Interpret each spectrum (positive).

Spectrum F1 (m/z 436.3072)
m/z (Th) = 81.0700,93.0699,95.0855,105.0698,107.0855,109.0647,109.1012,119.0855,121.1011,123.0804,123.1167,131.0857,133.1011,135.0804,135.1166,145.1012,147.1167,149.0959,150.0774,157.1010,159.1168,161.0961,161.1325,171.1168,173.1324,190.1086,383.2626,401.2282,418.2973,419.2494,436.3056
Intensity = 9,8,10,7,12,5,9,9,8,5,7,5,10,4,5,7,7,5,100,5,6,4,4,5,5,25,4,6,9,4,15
ion = C6H9+,C7H9+,C7H11+,C8H9+,C8H11+,C7H9O+,C8H13+,C9H11+,-,-,C9H15+,C10H11+,-,C9H11O+,C10H15+,C11H13+,C11H15+,C10H13O+,C6H8N5+,C12H13+,C12H15+,C11H13O+,C12H17+,C13H15+,C13H17+,C9H12N5+,-,-,C26H36N5+ (loss of H2O),-,C26H38N5O+ precursor
What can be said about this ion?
C26H38N5O+; most likely C26H38N5O as [M]+. No structure assigned. Estimated probability 0.79. RT = 9.8 min

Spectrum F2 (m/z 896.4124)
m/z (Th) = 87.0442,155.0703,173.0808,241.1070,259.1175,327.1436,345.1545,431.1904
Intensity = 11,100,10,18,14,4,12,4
ion = C4H7O2+,C8H11O3+,C8H13O4+,C12H17O5+,C12H19O6+,C16H23O7+,C16H25O8+,C20H31O10+
What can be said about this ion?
[M+NH4]+ of C40H62O21, probably CC(O)CC(=O)OC(C)CC(=O)OC(C)CC(=O)OC(C)CC(=O)OC(C)CC(=O)OC(C)CC(=O)OC(C)CC(=O)OC(C)CC(=O)OC(C)CC(=O)OC(C)CC(=O)O. Estimated probability 0.71. RT = 9.8 min.
Structure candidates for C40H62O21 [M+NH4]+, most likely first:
  CC(O)CC(=O)OC(C)CC(=O)OC(C)CC(=O)OC(C)CC(=O)OC(C)CC(=O)OC(C)CC(=O)OC(C)CC(=O)OC(C)CC(=O)OC(C)CC(=O)OC(C)CC(=O)O, p=0.71
  something else, p=0.29

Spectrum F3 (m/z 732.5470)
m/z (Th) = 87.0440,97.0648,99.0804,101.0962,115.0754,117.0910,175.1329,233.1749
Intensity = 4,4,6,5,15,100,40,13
ion = C4H7O2+,C6H9O+,C6H11O+,C6H13O+,C6H11O2+,C6H13O2+,C9H19O3+,C12H25O4+
Best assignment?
[M+NH4]+ of C36H74O13; best candidate, uncertain: PPG (12), CC(O)COC(C)COC(C)COC(C)COC(C)COC(C)COC(C)COC(C)COC(C)COC(C)COC(C)COC(C)CO. Estimated probability 0.67. RT = 9.9 min.
Structure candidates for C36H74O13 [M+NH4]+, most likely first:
  PPG (12), CC(O)COC(C)COC(C)COC(C)COC(C)COC(C)COC(C)COC(C)COC(C)COC(C)COC(C)COC(C)CO, p=0.67
  OCCCOCCCOCCCOCCCOCCCOCCCOCCCOCCCOCCCOCCCOCCCOCCCO, p=0.05
  something else, p=0.28

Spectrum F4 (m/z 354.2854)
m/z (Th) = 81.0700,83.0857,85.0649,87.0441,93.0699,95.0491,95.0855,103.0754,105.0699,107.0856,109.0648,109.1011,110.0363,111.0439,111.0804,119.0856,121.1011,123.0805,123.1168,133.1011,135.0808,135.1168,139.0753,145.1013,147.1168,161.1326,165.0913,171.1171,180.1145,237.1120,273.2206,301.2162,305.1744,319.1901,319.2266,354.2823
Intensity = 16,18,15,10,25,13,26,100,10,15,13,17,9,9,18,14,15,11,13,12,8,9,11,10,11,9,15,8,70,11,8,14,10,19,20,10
ion = C6H9+,C6H11+,C5H9O+,C4H7O2+,C7H9+,C6H7O+,C7H11+,C5H11O2+,C8H9+,C8H11+,C7H9O+,C8H13+,-,C6H7O2+,C7H11O+,C9H11+,-,-,C9H15+,-,C9H11O+,C10H15+,C8H11O2+,C11H13+,C11H15+,C12H17+,C10H13O2+,C13H15+,C11H16O2+•,-,-,-,-,-,-,C17H40NO6+ precursor
Annotation?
Best ion formula, uncertain: C17H40NO6+. This spectrum alone may not be enough to confirm it. Estimated probability 0.67. RT = 9.9 min.
Structure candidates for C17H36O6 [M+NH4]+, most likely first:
  CCOCC(C)OCC(C)OCC(C)OCC(C)OCC(C)O, p=0.11
  CCOC(C)COC(C)COC(C)COC(C)COC(C)CO, p=0.03
  something else, p=0.86

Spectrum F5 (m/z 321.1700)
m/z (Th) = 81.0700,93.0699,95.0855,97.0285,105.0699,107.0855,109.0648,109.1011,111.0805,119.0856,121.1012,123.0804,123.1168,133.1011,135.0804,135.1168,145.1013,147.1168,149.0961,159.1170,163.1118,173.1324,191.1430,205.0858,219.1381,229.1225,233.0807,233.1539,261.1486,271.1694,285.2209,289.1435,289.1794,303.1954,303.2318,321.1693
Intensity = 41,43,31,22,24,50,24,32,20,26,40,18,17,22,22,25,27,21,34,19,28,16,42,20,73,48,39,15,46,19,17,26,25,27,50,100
ion = C6H9+,C7H9+,C7H11+,C5H5O2+,C8H9+,C8H11+,C7H9O+,C8H13+,C7H11O+,C9H11+,-,-,C9H15+,-,C9H11O+,C10H15+,C11H13+,C11H15+,C10H13O+,C12H15+,C11H15O+,C13H17+,C13H19O+,C12H13O3+,C14H19O2+,C15H17O2+ (loss of C3H8O3),C13H13O4+ (loss of C5H12O),C15H21O2+ (loss of C3H4O3),C16H21O3+ (loss of C2H4O2),-,-,C17H21O4+ (loss of CH4O),-,-,-,C18H25O5+ precursor
Best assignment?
Best ion formula, uncertain: C18H25O5+. Estimated probability 0.84. RT = 9.9 min

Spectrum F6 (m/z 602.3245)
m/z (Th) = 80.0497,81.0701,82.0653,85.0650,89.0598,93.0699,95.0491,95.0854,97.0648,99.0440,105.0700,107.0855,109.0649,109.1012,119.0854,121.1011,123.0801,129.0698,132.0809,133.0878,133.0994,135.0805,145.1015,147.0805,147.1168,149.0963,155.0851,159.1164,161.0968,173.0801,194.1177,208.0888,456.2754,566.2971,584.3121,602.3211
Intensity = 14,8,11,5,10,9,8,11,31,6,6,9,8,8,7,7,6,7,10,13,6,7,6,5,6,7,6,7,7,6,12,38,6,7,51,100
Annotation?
Ranked ion formulas (unconfirmed): C33H49NO7P+ (score 0.82, explains 91%). Assuming C33H49NO7P+: fragments: 584.3121 C33H47NO6P+, 194.1177 C11H16NO2+, 173.0801 C8H13O4+, 161.0968 C11H13O+, 159.1164 C12H15+, 155.0851 C12H11+, 149.0963 C10H13O+, 147.1168 C11H15+, 147.0805 C10H11O+, 145.1015 C11H13+, 135.0805 C9H11O+, 132.0809 C9H10N+, 129.0698 C10H9+, 119.0854 C9H11+, 109.1012 C8H13+, 109.0649 C7H9O+, 107.0855 C8H11+, 105.0700 C8H9+, 99.0440 C5H7O2+, 97.0648 C6H9O+, 95.0854 C7H11+, 95.0491 C6H7O+, 93.0699 C7H9+, 85.0650 C5H9O+, 82.0653 C5H8N+, 81.0701 C6H9+, 80.0497 C5H6N+. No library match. RT = 10.0 min

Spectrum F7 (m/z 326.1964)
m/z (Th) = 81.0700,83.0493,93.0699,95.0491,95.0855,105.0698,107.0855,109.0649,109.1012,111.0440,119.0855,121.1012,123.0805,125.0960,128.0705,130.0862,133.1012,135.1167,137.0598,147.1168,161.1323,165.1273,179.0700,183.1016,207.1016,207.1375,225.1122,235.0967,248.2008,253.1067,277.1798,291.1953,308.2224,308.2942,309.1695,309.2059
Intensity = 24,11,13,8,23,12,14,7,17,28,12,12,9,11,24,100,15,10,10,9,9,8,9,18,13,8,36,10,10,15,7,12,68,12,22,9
ion = C6H9+,C5H7O+,C7H9+,C6H7O+,C7H11+,C8H9+,C8H11+,C7H9O+,C8H13+,C6H7O2+,C9H11+,-,-,C8H13O+,C6H10NO2+,C6H12NO2+,-,C10H15+,C8H9O2+,C11H15+,C12H17+,C11H17O+,C10H11O3+,C10H15O3+,C12H15O3+,C13H19O2+,C12H17O4+,-,C16H26NO+ (loss of CH2O4),C13H17O5+ (loss of C4H11N),-,-,-,-,C17H25O5+ (loss of NH3),-
What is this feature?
Best ion formula, uncertain: C17H28NO5+. Estimated probability 0.89. RT = 10.0 min

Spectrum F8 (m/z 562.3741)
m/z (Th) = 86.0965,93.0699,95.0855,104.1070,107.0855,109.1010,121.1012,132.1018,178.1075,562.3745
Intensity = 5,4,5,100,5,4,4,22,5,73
ion = C5H12N+,C7H9+,C7H11+,C5H14NO+,C8H11+,C8H13+,-,C6H14NO2+,C7H16NO4+,C32H52NO7+ precursor
What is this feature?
[M+H]+ of C32H51NO7; a weak lead is LDGCC 22:6, CCC=CCC=CCC=CCC=CCC=CCC=CCCC(=O)OCC(O)COC(OCC[N+](C)(C)C)C(=O)[O-] or something close to it. Estimated probability 0.63. RT = 10.0 min.
Structure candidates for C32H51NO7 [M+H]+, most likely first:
  LDGCC 22:6, CCC=CCC=CCC=CCC=CCC=CCC=CCCC(=O)OCC(O)COC(OCC[N+](C)(C)C)C(=O)[O-], p=0.63
  CCC=CCC=CCC=CCC=CCC=CCC=CCCC(=O)OC(CO)COC(OCC[N+](C)(C)C)C(=O)[O-] (in silico), p=0.03
  something else, p=0.34

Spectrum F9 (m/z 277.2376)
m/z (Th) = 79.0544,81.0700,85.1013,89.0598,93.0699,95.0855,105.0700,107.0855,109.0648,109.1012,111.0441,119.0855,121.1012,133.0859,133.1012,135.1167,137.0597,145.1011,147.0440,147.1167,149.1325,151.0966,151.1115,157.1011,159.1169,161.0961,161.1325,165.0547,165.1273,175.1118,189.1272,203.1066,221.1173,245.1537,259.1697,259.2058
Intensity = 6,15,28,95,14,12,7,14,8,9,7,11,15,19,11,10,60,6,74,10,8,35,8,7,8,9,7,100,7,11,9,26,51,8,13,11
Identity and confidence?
Composition C15H33O4+; not identified further. RT = 10.0 min

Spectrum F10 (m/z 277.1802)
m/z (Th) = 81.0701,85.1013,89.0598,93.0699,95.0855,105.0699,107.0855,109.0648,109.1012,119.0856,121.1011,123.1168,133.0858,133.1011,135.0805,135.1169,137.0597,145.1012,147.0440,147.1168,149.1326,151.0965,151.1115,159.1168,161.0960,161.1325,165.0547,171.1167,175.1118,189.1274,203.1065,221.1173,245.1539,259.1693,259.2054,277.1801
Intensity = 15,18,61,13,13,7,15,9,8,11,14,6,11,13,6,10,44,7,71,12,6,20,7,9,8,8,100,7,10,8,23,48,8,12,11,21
ion = C6H9+,C6H13+,-,C7H9+,C7H11+,C8H9+,C8H11+,C7H9O+,C8H13+,C9H11+,-,C9H15+,-,-,C9H11O+,C10H15+,C8H9O2+,C11H13+,C9H7O2+,C11H15+,C11H17+,-,C10H15O+,C12H15+,C11H13O+,C12H17+,C9H9O3+,C13H15+,C12H15O+,C13H17O+ (loss of C4H8O2),C13H15O2+ (loss of C4H10O),C13H17O3+ (loss of C4H8),C16H21O2+ (loss of CH4O),C17H23O2+ (loss of H2O),-,C17H25O3+ precursor
Annotation?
[M+H]+ of C17H24O3; a weak lead is 3,5-Di-tert-butyl-4-hydroxycinnamic acid, (E)-, CC(C)(C)c1cc(C=CC(=O)O)cc(C(C)(C)C)c1O or something close to it. Estimated probability 0.50. RT = 10.0 min

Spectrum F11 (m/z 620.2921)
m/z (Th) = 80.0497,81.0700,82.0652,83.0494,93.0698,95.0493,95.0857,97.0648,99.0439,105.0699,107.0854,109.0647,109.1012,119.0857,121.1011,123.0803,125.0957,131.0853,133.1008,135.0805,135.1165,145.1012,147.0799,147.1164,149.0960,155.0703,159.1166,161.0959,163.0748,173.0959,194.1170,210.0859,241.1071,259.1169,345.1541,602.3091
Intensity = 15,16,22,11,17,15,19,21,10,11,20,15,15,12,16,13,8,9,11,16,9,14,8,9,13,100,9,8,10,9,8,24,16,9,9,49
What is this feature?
Small ions: 159.1166 C12H15+, 155.0703 C8H11O3+, 149.0960 C10H13O+, 147.1164 C11H15+, 145.1012 C11H13+, 135.1165 C10H15+, 135.0805 C9H11O+, 131.0853 C10H11+, 125.0957 C8H13O+, 119.0857 C9H11+, 109.1012 C8H13+, 109.0647 C7H9O+, 107.0854 C8H11+, 105.0699 C8H9+, 99.0439 C5H7O2+, 97.0648 C6H9O+, 95.0857 C7H11+, 95.0493 C6H7O+, 93.0698 C7H9+, 83.0494 C5H7O+, 82.0652 C5H8N+, 81.0700 C6H9+, 80.0497 C5H6N+. No formula scored well. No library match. RT = 10.0 min

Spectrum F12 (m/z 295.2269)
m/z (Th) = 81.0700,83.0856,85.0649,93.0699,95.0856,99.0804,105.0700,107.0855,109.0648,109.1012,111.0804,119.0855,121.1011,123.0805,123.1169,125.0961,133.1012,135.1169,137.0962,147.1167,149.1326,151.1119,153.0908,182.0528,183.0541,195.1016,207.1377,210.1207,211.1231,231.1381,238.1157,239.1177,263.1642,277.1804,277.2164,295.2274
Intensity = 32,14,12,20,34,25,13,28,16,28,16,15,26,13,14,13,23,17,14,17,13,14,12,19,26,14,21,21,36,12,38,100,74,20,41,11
ion = C6H9+,C6H11+,C5H9O+,C7H9+,C7H11+,C6H11O+,C8H9+,C8H11+,C7H9O+,C8H13+,C7H11O+,C9H11+,-,-,C9H15+,C8H13O+,-,C10H15+,C9H13O+,C11H15+,C11H17+,C10H15O+,C9H13O2+,-,-,C11H15O3+,C13H19O2+ (loss of C5H12O),-,-,-,-,-,-,-,C18H29O2+ (loss of H2O),C18H31O3+ precursor
Best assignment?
C18H31O3+; most likely C18H30O3 as [M+H]+. No structure assigned. Estimated probability 0.78. RT = 10.1 min

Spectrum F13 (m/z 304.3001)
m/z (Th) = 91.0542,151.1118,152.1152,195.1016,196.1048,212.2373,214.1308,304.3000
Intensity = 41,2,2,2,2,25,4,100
ion = C7H7+,-,-,-,-,C14H30N+ (loss of C7H8),-,C21H38N+ precursor
Annotation?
Composition C21H38N+; not identified further. Class: Benzene and substituted derivatives. A better scan would help confirm this. Estimated probability 0.98. RT = 10.1 min

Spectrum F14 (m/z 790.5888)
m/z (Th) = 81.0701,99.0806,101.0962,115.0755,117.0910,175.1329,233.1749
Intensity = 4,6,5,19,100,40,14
ion = C6H9+,C6H11O+,C6H13O+,C6H11O2+,C6H13O2+,C9H19O3+,C12H25O4+
What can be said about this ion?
[M+NH4]+ of C39H80O14, probably CC(O)COC(C)COC(C)COC(C)COC(C)COC(C)COC(C)COC(C)COC(C)COC(C)COC(C)COC(C)COC(C)CO. Class: Organooxygen compounds. Estimated probability 0.74. RT = 10.1 min.
Structure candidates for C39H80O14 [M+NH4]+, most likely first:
  CC(O)COC(C)COC(C)COC(C)COC(C)COC(C)COC(C)COC(C)COC(C)COC(C)COC(C)COC(C)COC(C)CO, p=0.74
  something else, p=0.26

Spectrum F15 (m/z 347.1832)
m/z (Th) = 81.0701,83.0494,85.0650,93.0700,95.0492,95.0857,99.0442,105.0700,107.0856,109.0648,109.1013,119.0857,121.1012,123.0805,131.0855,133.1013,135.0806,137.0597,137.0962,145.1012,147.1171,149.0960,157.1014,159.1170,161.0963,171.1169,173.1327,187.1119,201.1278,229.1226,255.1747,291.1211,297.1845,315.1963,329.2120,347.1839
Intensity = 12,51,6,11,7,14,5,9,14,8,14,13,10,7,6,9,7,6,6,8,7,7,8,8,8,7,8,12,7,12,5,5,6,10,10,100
ion = C6H9+,C5H7O+,C5H9O+,C7H9+,C6H7O+,C7H11+,C5H7O2+,C8H9+,C8H11+,C7H9O+,C8H13+,C9H11+,-,-,C10H11+,-,C9H11O+,C8H9O2+,C9H13O+,C11H13+,C11H15+,C10H13O+,C12H13+,C12H15+,C11H13O+,C13H15+,C13H17+,C13H15O+,C14H17O+,C15H17O2+,C18H23O+ (loss of H5NaO4),C14H20NaO5+ (loss of C4H8),-,-,-,C18H28NaO5+ precursor
Identity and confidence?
Best ion formula, uncertain: C18H28NaO5+. Estimated probability 0.65. RT = 10.1 min

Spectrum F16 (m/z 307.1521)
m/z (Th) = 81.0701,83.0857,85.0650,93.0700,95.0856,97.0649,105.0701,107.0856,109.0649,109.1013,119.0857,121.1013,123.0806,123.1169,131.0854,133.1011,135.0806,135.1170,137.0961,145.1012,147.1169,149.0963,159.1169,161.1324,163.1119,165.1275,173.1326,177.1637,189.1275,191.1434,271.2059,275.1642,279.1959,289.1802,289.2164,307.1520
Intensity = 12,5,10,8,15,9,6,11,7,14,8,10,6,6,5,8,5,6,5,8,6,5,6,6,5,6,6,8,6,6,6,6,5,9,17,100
ion = C6H9+,C6H11+,C5H9O+,C7H9+,C7H11+,C6H9O+,C8H9+,C8H11+,C7H9O+,C8H13+,C9H11+,-,-,C9H15+,C10H11+,-,C9H11O+,C10H15+,C9H13O+,C11H13+,C11H15+,C10H13O+,C12H15+,C12H17+,C11H15O+,C11H17O+,C13H17+,C13H21+,C13H17O+,C13H19O+,-,-,-,-,-,C15H24NaO5+ precursor
What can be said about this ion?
C15H24NaO5+; most likely C15H24O5 as [M+Na]+. No structure assigned. Estimated probability 0.94. RT = 10.2 min.
Structure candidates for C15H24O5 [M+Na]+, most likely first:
  Dihydroartemisinin, CC1CCC2C(C)C(O)OC3OC4(C)CCC1C32OO4, p=0.06
  CC1COC2OC3(C)CC(O)C4C(C)CCC1C24OO3, p=0.05
  Miwanensin, CC1C2CC3(CC(=O)O2)C(C)CC(O)C3(O)C1(C)CO, p=0.04
  something else, p=0.85

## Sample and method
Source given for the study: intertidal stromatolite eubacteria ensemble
Acquired on: Q Exactive
Site: S6
Material: pool water (dissolved organic matter)
Setting: stromatolite barrage pool
Method: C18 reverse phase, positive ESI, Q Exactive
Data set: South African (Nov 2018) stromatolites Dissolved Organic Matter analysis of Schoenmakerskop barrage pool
